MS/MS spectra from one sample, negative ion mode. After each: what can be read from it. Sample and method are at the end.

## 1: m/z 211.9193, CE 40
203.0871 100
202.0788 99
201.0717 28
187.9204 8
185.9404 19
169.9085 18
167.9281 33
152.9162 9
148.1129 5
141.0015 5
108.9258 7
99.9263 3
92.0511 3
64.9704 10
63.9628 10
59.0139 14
Likely inorganic or metal-containing ion. The spectrum may be mixed. Observed at 1.0 min.

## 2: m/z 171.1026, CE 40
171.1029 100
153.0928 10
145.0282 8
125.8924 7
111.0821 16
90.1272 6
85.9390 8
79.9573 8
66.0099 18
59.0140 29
Ion formula C9H15O3-; adduct and structure open. Observed at 1.0 min.

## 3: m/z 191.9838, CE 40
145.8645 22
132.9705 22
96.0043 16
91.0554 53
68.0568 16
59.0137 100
No formula scored well. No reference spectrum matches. Observed at 0.9 min.

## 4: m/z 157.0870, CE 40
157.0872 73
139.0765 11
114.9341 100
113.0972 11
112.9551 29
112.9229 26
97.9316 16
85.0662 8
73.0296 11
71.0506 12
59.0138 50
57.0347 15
Ion formula C8H13O3-; adduct and structure open. The spectrum may be mixed. Observed at 0.9 min.

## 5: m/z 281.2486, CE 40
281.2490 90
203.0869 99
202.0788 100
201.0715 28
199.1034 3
Ion formula C18H33O2-; adduct and structure open. Some main peaks are unassigned, so the spectrum may be mixed. Observed at 0.9 min.

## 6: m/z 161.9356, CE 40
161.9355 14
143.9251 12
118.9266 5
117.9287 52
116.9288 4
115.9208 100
Likely inorganic or metal-containing ion. The spectrum may be mixed. Observed at 0.9 min.

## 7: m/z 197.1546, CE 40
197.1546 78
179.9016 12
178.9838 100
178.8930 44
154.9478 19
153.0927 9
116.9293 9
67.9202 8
Tentative composition C12H21O2-. The spectrum may be mixed. Observed at 0.9 min.

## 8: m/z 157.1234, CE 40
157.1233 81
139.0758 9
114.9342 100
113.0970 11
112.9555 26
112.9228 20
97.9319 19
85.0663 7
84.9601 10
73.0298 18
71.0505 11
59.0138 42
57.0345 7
Likely formula C9H18O2 ([M-H]-, ion C9H17O2-). The spectrum may be mixed. Observed at 1.0 min.

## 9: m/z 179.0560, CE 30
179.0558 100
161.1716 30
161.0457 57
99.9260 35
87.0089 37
Likely formula C6H12O6 ([M-H]-, ion C6H11O6-). The spectrum may be mixed. Observed at 1.0 min.
Peak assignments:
- m/z 87.0089 C3H3O3- (C3H8O3 lost)
- m/z 161.0457 C6H9O5- (H2O lost)
- m/z 179.0558 C6H11O6- precursor
Structure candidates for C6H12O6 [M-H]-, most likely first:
- 3-deoxy-arabino-hexonic acid, O=C(O)C(O)CC(O)C(O)CO 28%
- myo-Inositol, OC1C(O)C(O)C(O)C(O)C1O 5%
- other 67%

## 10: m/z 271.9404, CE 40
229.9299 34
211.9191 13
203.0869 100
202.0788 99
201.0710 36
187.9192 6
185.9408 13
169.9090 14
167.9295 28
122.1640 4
Precursor loses C2H2O to 229.9299, C2H4O2 to 211.9191, C3H2O3 to 185.9408. No formula scored well. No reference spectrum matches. Observed at 0.9 min.

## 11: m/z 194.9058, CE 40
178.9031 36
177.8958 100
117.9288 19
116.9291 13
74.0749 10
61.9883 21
Likely inorganic or metal-containing ion. Observed at 1.0 min.

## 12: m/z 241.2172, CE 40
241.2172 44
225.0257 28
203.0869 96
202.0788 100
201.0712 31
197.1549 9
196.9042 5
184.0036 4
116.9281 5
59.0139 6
Ion formula C15H29O2-; adduct and structure open. Some main peaks are unassigned, so the spectrum may be mixed. The spectrum may be mixed. Observed at 1.0 min.

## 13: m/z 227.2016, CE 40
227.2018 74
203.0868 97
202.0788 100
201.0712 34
Ion formula C14H27O2-; adduct and structure open. Some main peaks are unassigned, so the spectrum may be mixed. Observed at 0.9 min.

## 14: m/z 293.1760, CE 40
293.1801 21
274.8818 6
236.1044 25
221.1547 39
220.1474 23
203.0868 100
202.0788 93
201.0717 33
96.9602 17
Tentative composition C17H25O4-. Some main peaks are unassigned, so the spectrum may be mixed. Observed at 0.9 min.

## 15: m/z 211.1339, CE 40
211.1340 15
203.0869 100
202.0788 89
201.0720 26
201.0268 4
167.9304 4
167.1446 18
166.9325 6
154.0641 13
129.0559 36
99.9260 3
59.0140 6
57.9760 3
Likely formula C12H20O3 ([M-H]-, ion C12H19O3-). Some main peaks are unassigned, so the spectrum may be mixed. The spectrum may be mixed. Observed at 0.9 min.

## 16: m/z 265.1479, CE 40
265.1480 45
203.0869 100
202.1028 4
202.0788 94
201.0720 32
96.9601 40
Ion formula C12H25O4S-; adduct and structure open. Some main peaks are unassigned, so the spectrum may be mixed. Observed at 0.9 min.

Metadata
Instrument: Thermo Orbitrap Exploris 120
Preparation in this study: Cells extracted with cold 80% methanol, sonicated, dried under nitrogen and reconstituted. HILIC ( Atlantis Premier BEH Z-HILIC) on Orbitrap Exploris 120, negative ESI, m/z 70-1050, MS2 HCD.
Run type: pooled QC
This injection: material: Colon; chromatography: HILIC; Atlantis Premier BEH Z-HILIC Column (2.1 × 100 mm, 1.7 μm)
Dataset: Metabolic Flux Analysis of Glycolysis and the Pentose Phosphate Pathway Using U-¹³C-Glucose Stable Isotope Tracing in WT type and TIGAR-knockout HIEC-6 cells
